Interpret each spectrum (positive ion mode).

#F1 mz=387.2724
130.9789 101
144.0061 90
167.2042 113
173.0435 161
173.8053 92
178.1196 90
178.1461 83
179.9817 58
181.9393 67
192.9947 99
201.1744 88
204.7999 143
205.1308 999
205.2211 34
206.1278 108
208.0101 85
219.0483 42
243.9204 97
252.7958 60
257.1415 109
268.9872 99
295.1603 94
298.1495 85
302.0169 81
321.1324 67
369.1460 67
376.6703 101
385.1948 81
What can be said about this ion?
Composition C20H36N4NaO2+; not identified further. This scan alone may not settle the call. Confidence 0.96. RT = 3.4 min.
Fragment ions: 173.0435: C6H6N4NaO+; 178.1196: C9H17NNaO+; 205.1308: C10H18N2NaO+

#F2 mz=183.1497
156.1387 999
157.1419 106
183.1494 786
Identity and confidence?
Ion C10H19N2O+, likely [M+H]+ of C10H18N2O; structure open. This scan alone may not settle the call. Confidence 0.91. RT = 3.4 min.
Fragment ions: 156.1387: C9H18NO+; 183.1494: C10H19N2O+ precursor

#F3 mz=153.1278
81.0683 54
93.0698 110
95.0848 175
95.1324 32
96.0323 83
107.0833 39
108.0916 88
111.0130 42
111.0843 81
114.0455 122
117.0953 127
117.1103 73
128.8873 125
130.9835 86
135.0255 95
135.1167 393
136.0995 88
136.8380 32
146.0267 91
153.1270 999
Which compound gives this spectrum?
Composition C10H17O+; not identified further. RT = 3.3 min

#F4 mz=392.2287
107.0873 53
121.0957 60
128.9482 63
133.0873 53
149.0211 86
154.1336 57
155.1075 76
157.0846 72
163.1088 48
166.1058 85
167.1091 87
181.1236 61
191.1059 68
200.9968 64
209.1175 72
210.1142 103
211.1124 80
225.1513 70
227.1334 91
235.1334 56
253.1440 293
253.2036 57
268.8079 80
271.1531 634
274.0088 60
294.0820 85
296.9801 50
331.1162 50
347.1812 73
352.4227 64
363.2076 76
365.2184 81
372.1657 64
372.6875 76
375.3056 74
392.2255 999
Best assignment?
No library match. Formula: undetermined. Precursor loses HCN to 365.2184. Low-mass fragments fit 155.1075 C9H15O2+, 121.0957 C4H13N2O2+. RT = 3.2 min

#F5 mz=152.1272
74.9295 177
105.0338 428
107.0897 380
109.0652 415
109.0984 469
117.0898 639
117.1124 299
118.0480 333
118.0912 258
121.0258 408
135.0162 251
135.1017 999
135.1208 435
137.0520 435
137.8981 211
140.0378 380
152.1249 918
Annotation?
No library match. Formula: undetermined. Precursor loses H2O + NH3 to 117.0898. Low-mass fragments fit 135.1017 C6H15O3+. RT = 3.2 min

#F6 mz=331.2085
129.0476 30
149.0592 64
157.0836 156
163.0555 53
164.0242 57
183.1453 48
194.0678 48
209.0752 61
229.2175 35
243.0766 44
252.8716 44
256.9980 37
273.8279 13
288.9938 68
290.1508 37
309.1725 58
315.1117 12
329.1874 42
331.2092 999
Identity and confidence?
Composition C15H32NaO6+; not identified further. Another ion of the same compound would help confirm this. RT = 3.4 min

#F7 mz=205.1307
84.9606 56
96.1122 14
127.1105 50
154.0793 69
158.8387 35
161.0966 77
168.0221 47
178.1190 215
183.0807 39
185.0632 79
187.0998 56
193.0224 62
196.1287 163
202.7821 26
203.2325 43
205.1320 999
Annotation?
Tentative composition C10H18N2NaO+. This scan alone may not settle the call. RT = 3.4 min

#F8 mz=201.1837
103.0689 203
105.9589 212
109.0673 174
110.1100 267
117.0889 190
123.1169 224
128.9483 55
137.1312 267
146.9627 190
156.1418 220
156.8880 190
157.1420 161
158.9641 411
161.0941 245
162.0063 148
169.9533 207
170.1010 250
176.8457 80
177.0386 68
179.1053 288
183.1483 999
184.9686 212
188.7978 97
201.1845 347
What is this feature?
Tentative composition C12H25O2+. This scan alone may not settle the call. Some main peaks are unassigned, so the spectrum may be mixed. RT = 3.4 min

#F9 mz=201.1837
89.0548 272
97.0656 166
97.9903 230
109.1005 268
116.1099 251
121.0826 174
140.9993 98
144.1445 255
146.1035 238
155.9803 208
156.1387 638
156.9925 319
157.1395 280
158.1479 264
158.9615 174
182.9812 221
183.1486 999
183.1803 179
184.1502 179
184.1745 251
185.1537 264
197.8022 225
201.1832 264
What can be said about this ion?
Tentative composition C12H25O2+. This scan alone may not settle the call. Some main peaks are unassigned, so the spectrum may be mixed. RT = 3.4 min

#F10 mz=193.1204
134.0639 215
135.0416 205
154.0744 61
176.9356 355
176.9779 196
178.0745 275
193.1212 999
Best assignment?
Tentative composition C10H18NaO2+. Another ion of the same compound would help confirm this. RT = 3.3 min

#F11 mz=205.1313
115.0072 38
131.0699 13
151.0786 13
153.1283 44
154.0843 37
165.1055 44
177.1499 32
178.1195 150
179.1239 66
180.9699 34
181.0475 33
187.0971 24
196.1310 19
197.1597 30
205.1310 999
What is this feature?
Tentative composition C10H18N2NaO+. This scan alone may not settle the call. RT = 3.4 min

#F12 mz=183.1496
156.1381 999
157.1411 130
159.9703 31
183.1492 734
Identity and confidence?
Ion C10H19N2O+, likely [M+H]+ of C10H18N2O; structure open. This scan alone may not settle the call. Confidence 0.91. RT = 3.4 min.
Fragment ions: 156.1381: C9H18NO+; 183.1492: C10H19N2O+ precursor

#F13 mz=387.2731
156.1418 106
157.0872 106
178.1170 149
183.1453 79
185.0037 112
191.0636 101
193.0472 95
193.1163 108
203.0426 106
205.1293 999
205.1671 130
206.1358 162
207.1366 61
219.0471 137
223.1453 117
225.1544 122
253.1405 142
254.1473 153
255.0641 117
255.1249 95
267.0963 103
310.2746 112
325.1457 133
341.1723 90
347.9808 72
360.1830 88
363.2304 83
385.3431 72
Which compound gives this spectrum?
Composition C20H36N4NaO2+; not identified further. This scan alone may not settle the call. Some main peaks are unassigned, so the spectrum may be mixed. RT = 3.4 min

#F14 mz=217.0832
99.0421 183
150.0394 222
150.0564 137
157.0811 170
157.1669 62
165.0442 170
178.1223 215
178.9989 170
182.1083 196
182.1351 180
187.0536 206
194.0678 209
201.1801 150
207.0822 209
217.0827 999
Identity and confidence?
Tentative composition C11H14NaO3+. Another ion of the same compound would help confirm this. Some main peaks are unassigned, so the spectrum may be mixed. RT = 3.4 min

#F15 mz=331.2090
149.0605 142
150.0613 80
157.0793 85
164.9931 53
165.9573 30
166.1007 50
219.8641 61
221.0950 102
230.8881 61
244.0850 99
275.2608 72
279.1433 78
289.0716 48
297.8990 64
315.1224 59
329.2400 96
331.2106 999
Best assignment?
Composition C15H32NaO6+; not identified further. Another ion of the same compound would help confirm this. RT = 3.4 min

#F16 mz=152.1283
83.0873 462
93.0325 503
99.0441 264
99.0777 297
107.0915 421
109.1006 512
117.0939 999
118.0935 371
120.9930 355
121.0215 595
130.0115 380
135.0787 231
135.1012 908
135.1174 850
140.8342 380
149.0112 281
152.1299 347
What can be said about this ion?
Tentative composition C6H18NO3+. This scan alone may not settle the call. Some main peaks are unassigned, so the spectrum may be mixed. RT = 3.2 min

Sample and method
Study organism: Homo sapiens
MS platform: maXis
Material: personal beauty product
Method: UPLC-Q-TOF maXis positive mode
Study: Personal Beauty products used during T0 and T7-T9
